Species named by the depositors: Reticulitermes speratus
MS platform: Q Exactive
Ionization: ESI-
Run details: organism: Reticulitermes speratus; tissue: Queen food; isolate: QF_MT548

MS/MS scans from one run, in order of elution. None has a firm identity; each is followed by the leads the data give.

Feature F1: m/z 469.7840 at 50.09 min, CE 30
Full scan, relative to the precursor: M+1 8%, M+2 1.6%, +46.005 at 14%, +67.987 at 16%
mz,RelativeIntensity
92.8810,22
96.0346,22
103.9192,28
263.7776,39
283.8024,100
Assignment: Likely inorganic or metal-containing ion. Estimated probability 0.65.

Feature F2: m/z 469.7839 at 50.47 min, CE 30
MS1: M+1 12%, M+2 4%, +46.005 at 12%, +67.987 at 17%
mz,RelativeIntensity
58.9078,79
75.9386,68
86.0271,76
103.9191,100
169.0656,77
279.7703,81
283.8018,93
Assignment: Likely inorganic or metal-containing ion. Estimated probability 0.65.

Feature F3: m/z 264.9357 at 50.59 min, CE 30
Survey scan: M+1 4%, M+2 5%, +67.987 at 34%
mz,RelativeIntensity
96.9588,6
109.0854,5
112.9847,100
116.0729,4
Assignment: Likely inorganic or metal-containing ion. Estimated probability 0.65.

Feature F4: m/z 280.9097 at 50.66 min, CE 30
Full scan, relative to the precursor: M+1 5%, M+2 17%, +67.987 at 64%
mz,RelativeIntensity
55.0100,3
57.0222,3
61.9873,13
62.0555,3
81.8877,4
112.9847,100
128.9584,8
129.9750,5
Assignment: Likely inorganic or metal-containing ion. Estimated probability 0.80.

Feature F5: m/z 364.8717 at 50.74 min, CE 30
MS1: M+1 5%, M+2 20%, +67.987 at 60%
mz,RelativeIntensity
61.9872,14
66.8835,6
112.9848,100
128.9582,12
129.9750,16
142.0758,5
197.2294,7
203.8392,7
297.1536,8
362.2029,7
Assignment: Likely inorganic or metal-containing ion. Estimated probability 0.80.

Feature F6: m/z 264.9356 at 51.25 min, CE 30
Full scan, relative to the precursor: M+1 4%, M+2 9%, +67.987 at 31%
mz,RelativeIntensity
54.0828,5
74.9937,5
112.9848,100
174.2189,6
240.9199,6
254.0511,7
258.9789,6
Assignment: Likely inorganic or metal-containing ion. Estimated probability 0.65.

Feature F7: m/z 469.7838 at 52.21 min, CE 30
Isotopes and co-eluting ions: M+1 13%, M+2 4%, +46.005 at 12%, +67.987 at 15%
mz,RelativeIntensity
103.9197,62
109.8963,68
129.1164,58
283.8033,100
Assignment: Likely inorganic or metal-containing ion. Estimated probability 0.65.

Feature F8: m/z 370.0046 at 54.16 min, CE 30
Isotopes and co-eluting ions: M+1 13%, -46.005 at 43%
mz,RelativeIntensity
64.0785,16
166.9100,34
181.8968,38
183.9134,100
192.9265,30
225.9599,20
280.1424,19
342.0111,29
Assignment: Likely inorganic or metal-containing ion. Estimated probability 0.80.

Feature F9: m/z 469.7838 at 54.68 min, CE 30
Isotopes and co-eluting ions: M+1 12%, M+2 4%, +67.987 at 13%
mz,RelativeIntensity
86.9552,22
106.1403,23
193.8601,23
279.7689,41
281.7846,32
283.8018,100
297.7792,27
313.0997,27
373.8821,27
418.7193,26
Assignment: Likely inorganic or metal-containing ion. Estimated probability 0.65.

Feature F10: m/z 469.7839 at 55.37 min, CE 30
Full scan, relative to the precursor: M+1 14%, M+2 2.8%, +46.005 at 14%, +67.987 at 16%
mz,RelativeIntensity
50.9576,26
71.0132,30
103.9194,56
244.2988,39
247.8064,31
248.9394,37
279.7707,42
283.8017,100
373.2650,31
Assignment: Likely inorganic or metal-containing ion. Estimated probability 0.65.

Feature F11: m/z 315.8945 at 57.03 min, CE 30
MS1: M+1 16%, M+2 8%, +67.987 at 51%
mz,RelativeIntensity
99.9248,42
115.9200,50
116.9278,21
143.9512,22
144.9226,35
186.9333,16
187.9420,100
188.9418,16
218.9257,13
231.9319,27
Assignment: Likely inorganic or metal-containing ion. Estimated probability 0.80.

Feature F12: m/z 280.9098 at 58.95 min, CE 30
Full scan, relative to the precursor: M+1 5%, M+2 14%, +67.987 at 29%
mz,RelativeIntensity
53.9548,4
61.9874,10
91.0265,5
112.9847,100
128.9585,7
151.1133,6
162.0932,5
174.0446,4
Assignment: Likely inorganic or metal-containing ion. Estimated probability 0.80.
